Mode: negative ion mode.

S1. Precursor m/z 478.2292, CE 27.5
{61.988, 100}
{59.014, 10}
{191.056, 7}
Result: Candidate ion formulas, none certain: C21H36NO11- (84% of fragment height); C22H40NO6S2- (84% of fragment height). Under C21H36NO11-: main product ions: 191.056 C7H11O6-, 59.014 C2H3O2-.

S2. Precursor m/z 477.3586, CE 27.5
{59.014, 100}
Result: Low-mass fragments fit 59.014 C2H3O2-. Candidate ion formulas, none certain: C29H49O5- (73% of fragment height). If right, neutral C29H50O5, [M-H]-.

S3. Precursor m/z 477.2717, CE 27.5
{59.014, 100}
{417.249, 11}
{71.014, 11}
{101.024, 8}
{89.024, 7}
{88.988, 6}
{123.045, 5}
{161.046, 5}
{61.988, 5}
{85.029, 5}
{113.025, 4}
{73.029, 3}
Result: C23H41O10-; most likely C21H38O8 as [M+CH3COO]-. No structure assigned. Likely class: Prenol lipids.
Peak formulas, by exact mass: 417.249 C21H37O8- | 161.046 C6H9O5- | 123.045 C7H7O2- | 113.025 C5H5O3- | 101.024 C4H5O3- | 89.024 C3H5O3- | 88.988 C2HO4- | 85.029 C4H5O2- | 71.014 C3H3O2- | 59.014 C2H3O2-

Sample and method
Study organism: Nerium oleander
Acquired on: Q Exactive
Dataset: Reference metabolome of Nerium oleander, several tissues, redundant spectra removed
